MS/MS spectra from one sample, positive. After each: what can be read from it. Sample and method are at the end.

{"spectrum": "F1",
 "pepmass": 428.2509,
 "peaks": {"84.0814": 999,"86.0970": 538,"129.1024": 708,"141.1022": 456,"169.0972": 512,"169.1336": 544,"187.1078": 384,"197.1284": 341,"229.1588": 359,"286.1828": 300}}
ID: By mass alone: 169.1336 C9H17N2O+, 169.0972 C8H13N2O2+, 141.1022 C7H13N2O+, 86.0970 C5H12N+, 84.0814 C5H10N+. Often a marker: 86.0970 (leucine or isoleucine immonium), 84.0814 (lysine or pipecolate immonium); isomers are possible. No confident formula. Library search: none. RT 117 s.

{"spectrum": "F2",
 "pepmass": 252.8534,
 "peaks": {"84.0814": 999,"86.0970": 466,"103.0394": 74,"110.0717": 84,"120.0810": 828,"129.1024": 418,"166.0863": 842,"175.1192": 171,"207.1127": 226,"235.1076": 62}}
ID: No confident formula. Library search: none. RT 117 s.

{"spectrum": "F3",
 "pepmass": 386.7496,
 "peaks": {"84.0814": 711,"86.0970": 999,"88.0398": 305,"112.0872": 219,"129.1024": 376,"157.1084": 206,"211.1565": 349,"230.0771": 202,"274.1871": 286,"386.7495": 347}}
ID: By mass alone: 157.1084 C6H13N4O+, 112.0872 C5H10N3+, 88.0398 C3H6NO2+, 86.0970 C5H12N+, 84.0814 C5H10N+. Often a marker: 86.0970 (leucine or isoleucine immonium), 84.0814 (lysine or pipecolate immonium); isomers are possible. No confident formula. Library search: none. RT 118 s.

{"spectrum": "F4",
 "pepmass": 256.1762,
 "peaks": {"84.0814": [277, "C5H10N+"],"86.0970": [631, "C5H12N+"],"89.0603": [999, "C4H9O2+"],"110.0717": 368,"133.0861": [679, "C6H13O3+"],"157.1085": 396,"169.1336": 253,"211.1555": 241,"228.1820": 796,"239.1490": [698, "C10H23O6+"]}}
ID: Ion formula probably C10H26NO6+. Estimated probability 0.68. RT 121 s.

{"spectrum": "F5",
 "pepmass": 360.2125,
 "peaks": {"84.0450": [95, "C4H6NO+"],"84.0814": [276, "C5H10N+"],"86.0970": [999, "C5H12N+"],"110.0716": [65, "C5H8N3+"],"129.1024": 169,"130.0500": [67, "C5H8NO3+"],"148.0605": [182, "C5H10NO4+"],"185.1649": [723, "C10H21N2O+"],"199.1805": [75, "C11H23N2O+"],"213.1597": [265, "C11H21N2O2+"]}}
ID: [M+H]+ of C16H29N3O6; a weak lead is Ile-Val-Glu, CCC(C)C(N)C(=O)NC(C(=O)NC(CCC(=O)O)C(=O)O)C(C)C or something close to it. Class: Polypeptides. Estimated probability 0.51. RT 121 s.
Chance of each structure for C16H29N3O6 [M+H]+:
Leu-Val-Glu, CC(C)CC(N)C(=O)NC(C(=O)NC(CCC(=O)O)C(=O)O)C(C)C: 0.18
Ile-Val-Glu, CCC(C)C(N)C(=O)NC(C(=O)NC(CCC(=O)O)C(=O)O)C(C)C: 0.09
Val-Leu-Glu, CC(C)CC(NC(=O)C(N)C(C)C)C(=O)NC(CCC(=O)O)C(=O)O: 0.04
not listed: 0.69

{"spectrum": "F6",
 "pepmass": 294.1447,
 "peaks": {"83.0610": [523, "C4H7N2+"],"84.0450": [462, "C4H6NO+"],"84.0814": [479, "C5H10N+"],"86.0970": [689, "C5H12N+"],"120.0810": 999,"129.1024": 252,"166.0863": [619, "C9H12NO2+"],"231.1128": [446, "C13H15N2O2+"],"276.1342": [859, "C14H18N3O3+"],"277.1183": [310, "C14H17N2O4+"]}}
ID: [M+H]+ of C14H19N3O4; a weak lead is Gln-Phe, NC(=O)CCC(N)C(=O)NC(Cc1ccccc1)C(=O)O or something close to it. Class: Carboxylic acids and derivatives. Estimated probability 0.52. RT 122 s.
Chance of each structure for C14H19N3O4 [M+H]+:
Gln-Phe, NC(=O)CCC(N)C(=O)NC(Cc1ccccc1)C(=O)O: 0.42
Phe-Gln, NC(=O)CCC(NC(=O)C(N)Cc1ccccc1)C(=O)O: 0.03
not listed: 0.55

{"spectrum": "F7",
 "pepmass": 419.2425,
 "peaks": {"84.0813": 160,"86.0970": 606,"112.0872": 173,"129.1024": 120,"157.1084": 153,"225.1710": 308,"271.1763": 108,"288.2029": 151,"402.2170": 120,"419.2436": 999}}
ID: Mass differences fit NH3 to 402.2170. By mass alone: 157.1084 C6H13N4O+, 112.0872 C5H10N3+, 86.0970 C5H12N+, 84.0813 C5H10N+. Often a marker: 86.0970 (leucine or isoleucine immonium), 84.0813 (lysine or pipecolate immonium); isomers are possible. Ranked ion formulas (unconfirmed): C17H35N6O4S+, score 0.23. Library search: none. RT 122 s.

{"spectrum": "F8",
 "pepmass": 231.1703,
 "peaks": {"84.0814": [140, "C5H10N+"],"86.0970": [999, "C5H12N+"],"129.1024": 119,"231.1707": [67, "precursor"]}}
ID: [M+H]+ of C11H22N2O3; a weak lead is H-Ile-Val-OH, CCC(C)C(N)C(=O)NC(C(=O)O)C(C)C or something close to it. Class: Carboxylic acids and derivatives. Estimated probability 0.50. RT 123 s.
Chance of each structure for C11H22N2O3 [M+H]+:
H-Ile-Val-OH, CCC(C)C(N)C(=O)NC(C(=O)O)C(C)C: 0.50
Leucylvaline, CC(C)CC(N)C(=O)NC(C(=O)O)C(C)C: 0.06
not listed: 0.44

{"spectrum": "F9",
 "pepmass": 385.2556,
 "peaks": {"84.0814": [166, "C5H10N+"],"86.0970": [313, "C5H12N+"],"110.0716": [121, "C5H8N3+"],"112.0873": [133, "C5H10N3+"],"116.0709": [186, "C5H10NO2+"],"157.1084": [175, "C6H13N4O+"],"183.1492": [145, "C10H19N2O+"],"187.1077": [239, "C8H15N2O3+"],"225.1710": [372, "C11H21N4O+"],"385.2558": [999, "precursor"]}}
ID: [M+H]+ of C17H32N6O4; a weak lead is Arg-Ile-Pro, CCC(C)C(NC(=O)C(N)CCCN=C(N)N)C(=O)N1CCCC1C(=O)O or something close to it. Class: Carboxylic acids and derivatives. Estimated probability 0.50. RT 123 s.
Chance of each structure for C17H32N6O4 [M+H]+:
Arg-Ile-Pro, CCC(C)C(NC(=O)C(N)CCCN=C(N)N)C(=O)N1CCCC1C(=O)O: 0.11
Arg-Leu-Pro, CC(C)CC(NC(=O)C(N)CCCN=C(N)N)C(=O)N1CCCC1C(=O)O: 0.03
not listed: 0.86

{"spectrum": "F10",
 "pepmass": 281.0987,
 "peaks": {"84.0814": [127, "C5H10N+"],"86.0970": [221, "C5H12N+"],"104.0533": [999, "C4H10NS+"],"110.0716": 42,"120.0810": 78,"129.1024": 121,"133.0318": [68, "C5H9O2S+"],"150.0584": [230, "C5H12NO2S+"],"233.0954": [79, "C9H17N2O3S+"],"281.0980": [84, "precursor"]}}
ID: [M+H]+ of C10H20N2O3S2; probably H-met-met-oh, CSCCC(N)C(=O)NC(CCSC)C(=O)O or a near isomer. Class: Carboxylic acids and derivatives. Estimated probability 0.74. RT 124 s.
Chance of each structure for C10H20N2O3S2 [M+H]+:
H-met-met-oh, CSCCC(N)C(=O)NC(CCSC)C(=O)O: 0.74
not listed: 0.26

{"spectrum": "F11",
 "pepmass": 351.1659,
 "peaks": {"75.0560": [999, "C2H7N2O+"],"84.0450": [473, "C4H6NO+"],"84.0814": [769, "C5H10N+"],"86.0970": [852, "C5H12N+"],"120.0810": 496,"129.0660": [514, "C5H9N2O2+"],"129.1024": 480,"152.0343": [505, "C7H6NO3+"],"169.0608": [934, "C7H9N2O3+"],"186.0874": [694, "C7H12N3O3+"]}}
ID: [M+H]+ of C16H22N4O5; probably Gly-Gln-Phe, NCC(=O)NC(CCC(N)=O)C(=O)NC(Cc1ccccc1)C(=O)O or a near isomer. Class: Carboxylic acids and derivatives. Estimated probability 0.74. RT 125 s.
Chance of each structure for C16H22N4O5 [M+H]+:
Gly-Gln-Phe, NCC(=O)NC(CCC(N)=O)C(=O)NC(Cc1ccccc1)C(=O)O: 0.74
not listed: 0.26

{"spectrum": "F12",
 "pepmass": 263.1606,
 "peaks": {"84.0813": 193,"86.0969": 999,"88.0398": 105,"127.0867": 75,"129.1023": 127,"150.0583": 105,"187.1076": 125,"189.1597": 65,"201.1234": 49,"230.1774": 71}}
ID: By mass alone: 127.0867 C6H11N2O+, 88.0398 C3H6NO2+, 86.0969 C5H12N+, 84.0813 C5H10N+. Often a marker: 86.0969 (leucine or isoleucine immonium), 84.0813 (lysine or pipecolate immonium); isomers are possible. Ranked ion formulas (unconfirmed): C11H23N2O5+, score 0.09. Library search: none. RT 126 s.

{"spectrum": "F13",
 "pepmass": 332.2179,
 "peaks": {"84.0450": [52, "C4H6NO+"],"84.0814": [145, "C5H10N+"],"86.0970": [999, "C5H12N+"],"120.0810": 75,"129.1024": 93,"185.1649": [359, "C10H21N2O+"],"199.1805": [242, "C11H23N2O+"],"201.1235": [49, "C9H17N2O3+"],"213.1597": [123, "C11H21N2O2+"],"227.1753": [79, "C12H23N2O2+"]}}
ID: C15H30N3O5+; most likely C15H29N3O5 as [M+H]+. No structure assigned. Class: Polypeptides. Estimated probability 0.96. RT 130 s.
Chance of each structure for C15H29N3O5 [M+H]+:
Ile-Ile-Ser, CCC(C)C(N)C(=O)NC(C(=O)NC(CO)C(=O)O)C(C)CC: 0.09
Ile-Leu-Ser, CCC(C)C(N)C(=O)NC(CC(C)C)C(=O)NC(CO)C(=O)O: 0.08
Leu-Ile-Ser, CCC(C)C(NC(=O)C(N)CC(C)C)C(=O)NC(CO)C(=O)O: 0.07
Leu-Leu-Ser, CC(C)CC(N)C(=O)NC(CC(C)C)C(=O)NC(CO)C(=O)O: 0.05
not listed: 0.71

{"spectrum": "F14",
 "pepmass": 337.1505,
 "peaks": {"84.0813": [414, "C5H10N+"],"86.0970": [631, "C5H12N+"],"120.0810": 929,"127.0503": [999, "C5H7N2O2+"],"129.1023": 336,"155.0451": [737, "C6H7N2O3+"],"166.0862": [346, "C9H12NO2+"],"172.0719": [712, "C6H10N3O3+"],"217.0972": [621, "C12H13N2O2+"],"274.1184": [625, "C14H16N3O3+"]}}
ID: [M+H]+ of C15H20N4O5; a weak lead is Gly-Asn-Phe, NCC(=O)NC(CC(N)=O)C(=O)NC(Cc1ccccc1)C(=O)O or something close to it. Class: Carboxylic acids and derivatives. Estimated probability 0.66. RT 130 s.
Chance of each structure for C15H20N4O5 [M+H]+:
Gly-Asn-Phe, NCC(=O)NC(CC(N)=O)C(=O)NC(Cc1ccccc1)C(=O)O: 0.66
not listed: 0.34

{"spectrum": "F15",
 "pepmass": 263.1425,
 "peaks": {"84.0814": [62, "C5H10N+"],"86.0970": [999, "C5H12N+"],"129.1024": 67,"150.0583": [145, "C5H12NO2S+"],"263.1401": [119, "precursor"]}}
ID: [M+H]+ of C11H22N2O3S; probably Leu-met, CSCCC(NC(=O)C(N)CC(C)C)C(=O)O or a near isomer. Class: Carboxylic acids and derivatives. Estimated probability 0.74. RT 132 s.
Chance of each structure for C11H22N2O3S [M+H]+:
Leu-met, CSCCC(NC(=O)C(N)CC(C)C)C(=O)O: 0.19
H-Ile-Met-OH, CCC(C)C(N)C(=O)NC(CCSC)C(=O)O: 0.10
not listed: 0.71

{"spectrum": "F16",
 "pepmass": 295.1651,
 "peaks": {"83.0610": [110, "C4H7N2+"],"84.0450": [139, "C4H6NO+"],"84.0814": [133, "C5H10N+"],"86.0970": [999, "C5H12N+"],"120.0810": 233,"121.0844": 152,"166.0863": [117, "C9H12NO2+"],"167.0899": 112,"232.1161": 124,"277.1382": 252}}
ID: [M+H]+ of C15H22N2O4; a weak lead is H-Leu-Tyr-OH, CC(C)CC(N)C(=O)NC(Cc1ccc(O)cc1)C(=O)O or something close to it. Class: Carboxylic acids and derivatives. Estimated probability 0.52. RT 132 s.
Chance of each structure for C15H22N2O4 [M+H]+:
H-Leu-Tyr-OH, CC(C)CC(N)C(=O)NC(Cc1ccc(O)cc1)C(=O)O: 0.52
Ile-Tyr, CCC(C)C(N)C(=O)NC(Cc1ccc(O)cc1)C(=O)O: 0.11
not listed: 0.37

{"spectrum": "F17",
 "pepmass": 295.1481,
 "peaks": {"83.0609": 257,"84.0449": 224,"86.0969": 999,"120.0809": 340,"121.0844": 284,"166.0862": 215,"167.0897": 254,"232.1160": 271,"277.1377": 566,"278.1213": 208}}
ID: [M+H]+ of C14H19N3O4; a weak lead is Gln-Phe, NC(=O)CCC(N)C(=O)NC(Cc1ccccc1)C(=O)O or something close to it. Class: Carboxylic acids and derivatives. What was isolated is the M+1 isotope of that ion. Estimated probability 0.62. RT 135 s.

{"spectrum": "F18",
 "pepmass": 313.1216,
 "peaks": {"84.0813": [86, "C5H10N+"],"86.0970": [137, "C5H12N+"],"91.0547": [66, "C7H7+"],"104.0532": [272, "C4H10NS+"],"110.0716": 77,"119.0494": [77, "C8H7O+"],"129.1024": 58,"136.0757": [999, "C8H10NO+"],"150.0583": [70, "C5H12NO2S+"],"313.1209": [58, "precursor"]}}
ID: [M+H]+ of C14H20N2O4S; a weak lead is Tyr-Met, CSCCC(NC(=O)C(N)Cc1ccc(O)cc1)C(=O)O or something close to it. Class: Carboxylic acids and derivatives. Estimated probability 0.64. RT 135 s.
Chance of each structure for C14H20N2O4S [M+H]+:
Tyr-Met, CSCCC(NC(=O)C(N)Cc1ccc(O)cc1)C(=O)O: 0.64
Methionyl-tyrosine, CSCCC(N)C(=O)NC(Cc1ccc(O)cc1)C(=O)O: 0.05
not listed: 0.31

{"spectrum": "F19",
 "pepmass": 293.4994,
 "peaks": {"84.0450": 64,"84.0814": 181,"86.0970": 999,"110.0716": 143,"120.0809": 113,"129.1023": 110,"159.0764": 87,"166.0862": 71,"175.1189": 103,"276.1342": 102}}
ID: By mass alone: 86.0970 C5H12N+, 84.0814 C5H10N+, 84.0450 C4H6NO+. Often a marker: 86.0970 (leucine or isoleucine immonium), 84.0814 (lysine or pipecolate immonium); isomers are possible. No confident formula. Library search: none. RT 137 s.

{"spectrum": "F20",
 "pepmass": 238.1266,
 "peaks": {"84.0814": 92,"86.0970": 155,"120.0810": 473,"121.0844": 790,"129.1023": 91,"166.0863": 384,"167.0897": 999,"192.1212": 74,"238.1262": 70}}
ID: Composition C12H17N2O3+; not identified further. What was isolated is the M+1 isotope of that ion. RT 141 s.

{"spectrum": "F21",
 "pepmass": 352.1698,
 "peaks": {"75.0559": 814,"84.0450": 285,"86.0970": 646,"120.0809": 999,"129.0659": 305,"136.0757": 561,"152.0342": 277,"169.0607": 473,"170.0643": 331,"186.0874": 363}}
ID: By mass alone: 169.0607 C7H9N2O3+, 152.0342 C7H6NO3+, 136.0757 C8H10NO+, 129.0659 C5H9N2O2+, 86.0970 C5H12N+, 84.0450 C4H6NO+. Often a marker: 136.0757 (tyrosine immonium), 86.0970 (leucine or isoleucine immonium), 84.0450 (glutamate or glutamine fragment); isomers are possible. No confident formula. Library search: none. RT 141 s.

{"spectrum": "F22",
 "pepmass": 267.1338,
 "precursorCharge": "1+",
 "peaks": {"84.0450": [71, "C4H6NO+"],"84.0814": [106, "C5H10N+"],"86.0970": [204, "C5H12N+"],"120.0810": 758,"129.1024": 209,"166.0863": [999, "C9H12NO2+"],"203.1180": [40, "C12H15N2O+"],"221.1284": [179, "C12H17N2O2+"],"249.1234": [94, "C13H17N2O3+"],"267.1339": [234, "precursor"]}}
ID: [M+H]+ of C13H18N2O4; probably H-Thr-Phe-OH, CC(O)C(N)C(=O)NC(Cc1ccccc1)C(=O)O or a near isomer. Class: Carboxylic acids and derivatives. Estimated probability 0.84. RT 143 s.
Chance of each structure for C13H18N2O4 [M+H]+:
H-Thr-Phe-OH, CC(O)C(N)C(=O)NC(Cc1ccccc1)C(=O)O: 0.84
not listed: 0.16

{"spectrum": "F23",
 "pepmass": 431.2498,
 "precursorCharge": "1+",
 "peaks": {"84.0814": [223, "C5H10N+"],"86.0970": [999, "C5H12N+"],"129.1024": 213,"171.1492": [209, "C9H19N2O+"],"185.1649": [294, "C10H21N2O+"],"187.0714": [171, "C7H11N2O4+"],"199.1805": [234, "C11H23N2O+"],"201.0871": [184, "C8H13N2O4+"],"219.0976": [179, "C8H15N2O5+"],"227.1753": [260, "C12H23N2O2+"]}}
ID: C19H35N4O7+; most likely C19H34N4O7 as [M+H]+. No structure assigned. Class: Polypeptides. A better scan would help confirm this. Estimated probability 0.90. RT 143 s.

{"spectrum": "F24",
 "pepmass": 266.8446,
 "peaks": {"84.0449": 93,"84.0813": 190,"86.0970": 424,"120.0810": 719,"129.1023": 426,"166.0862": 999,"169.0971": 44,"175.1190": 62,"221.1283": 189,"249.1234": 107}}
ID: No confident formula. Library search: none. RT 145 s.

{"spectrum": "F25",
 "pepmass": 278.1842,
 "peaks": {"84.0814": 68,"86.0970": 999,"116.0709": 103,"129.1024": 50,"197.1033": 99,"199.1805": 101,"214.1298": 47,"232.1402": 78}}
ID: By mass alone: 116.0709 C5H10NO2+, 86.0970 C5H12N+, 84.0814 C5H10N+. Often a marker: 86.0970 (leucine or isoleucine immonium); isomers are possible. No confident formula. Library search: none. RT 146 s.

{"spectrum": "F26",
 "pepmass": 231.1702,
 "peaks": {"84.0813": [205, "C5H10N+"],"86.0969": [999, "C5H12N+"],"120.0809": 48,"129.1023": 193,"130.0863": [50, "C6H12NO2+"],"132.1019": [819, "C6H14NO2+"],"147.1129": [48, "C6H15N2O2+"],"173.1284": [54, "C8H17N2O2+"],"185.1648": [215, "C10H21N2O+"],"231.1703": [663, "precursor"]}}
ID: C11H23N2O3+; most likely C11H22N2O3 as [M+H]+. No structure assigned. Class: Carboxylic acids and derivatives. Estimated probability 0.98. RT 146 s.
Chance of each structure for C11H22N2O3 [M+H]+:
Valylleucine, CC(C)CC(NC(=O)C(N)C(C)C)C(=O)O: 0.25
ValylIsoleucine, CCC(C)C(NC(=O)C(N)C(C)C)C(=O)O: 0.11
Leucylvaline, CC(C)CC(N)C(=O)NC(C(=O)O)C(C)C: 0.04
not listed: 0.60

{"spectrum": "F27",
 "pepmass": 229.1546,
 "peaks": {"86.0970": [642, "C5H12N+"],"116.0708": [999, "C5H10NO2+"],"229.1545": [125, "precursor"]}}
ID: [M+H]+ of C11H20N2O3; a weak lead is H-Ile-Pro-OH, CCC(C)C(N)C(=O)N1CCCC1C(=O)O or something close to it. Class: Carboxylic acids and derivatives. Estimated probability 0.51. RT 147 s.
Chance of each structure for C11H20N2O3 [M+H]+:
H-Ile-Pro-OH, CCC(C)C(N)C(=O)N1CCCC1C(=O)O: 0.18
Leucylproline, CC(C)CC(N)C(=O)N1CCCC1C(=O)O: 0.14
not listed: 0.68

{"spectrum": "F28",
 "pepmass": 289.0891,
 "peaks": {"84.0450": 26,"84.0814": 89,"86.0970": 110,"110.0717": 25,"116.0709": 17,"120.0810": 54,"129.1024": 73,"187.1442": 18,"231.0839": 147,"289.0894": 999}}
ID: By mass alone: 116.0709 C5H10NO2+, 110.0717 C5H8N3+, 86.0970 C5H12N+, 84.0814 C5H10N+, 84.0450 C4H6NO+. Often a marker: 110.0717 (histidine immonium), 86.0970 (leucine or isoleucine immonium), 84.0814 (lysine or pipecolate immonium); isomers are possible. Ranked ion formulas (unconfirmed): C8H13N6O6+, score 0.12. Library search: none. RT 149 s.

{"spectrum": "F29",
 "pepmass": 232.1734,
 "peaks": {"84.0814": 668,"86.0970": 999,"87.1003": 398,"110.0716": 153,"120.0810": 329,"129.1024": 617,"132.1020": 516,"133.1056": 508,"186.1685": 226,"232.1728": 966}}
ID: C11H23N2O3+; most likely C11H22N2O3 as [M+H]+. No structure assigned. Class: Carboxylic acids and derivatives. What was isolated is the M+1 isotope of that ion. Estimated probability 0.89. RT 149 s.

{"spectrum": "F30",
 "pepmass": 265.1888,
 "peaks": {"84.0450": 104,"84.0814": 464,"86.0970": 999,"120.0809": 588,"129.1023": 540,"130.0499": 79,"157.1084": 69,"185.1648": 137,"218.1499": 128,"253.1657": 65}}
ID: By mass alone: 86.0970 C5H12N+, 84.0814 C5H10N+, 84.0450 C4H6NO+. Often a marker: 86.0970 (leucine or isoleucine immonium), 84.0814 (lysine or pipecolate immonium); isomers are possible. No confident formula. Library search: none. RT 151 s.

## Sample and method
Source given for the study: Lingulodinium
Mass spectrometer: Q Exactive
Sample: setting: coastal pier, red tide bloom; method: positive mode; material: seawater dissolved organic matter (PPL extracted)
Project: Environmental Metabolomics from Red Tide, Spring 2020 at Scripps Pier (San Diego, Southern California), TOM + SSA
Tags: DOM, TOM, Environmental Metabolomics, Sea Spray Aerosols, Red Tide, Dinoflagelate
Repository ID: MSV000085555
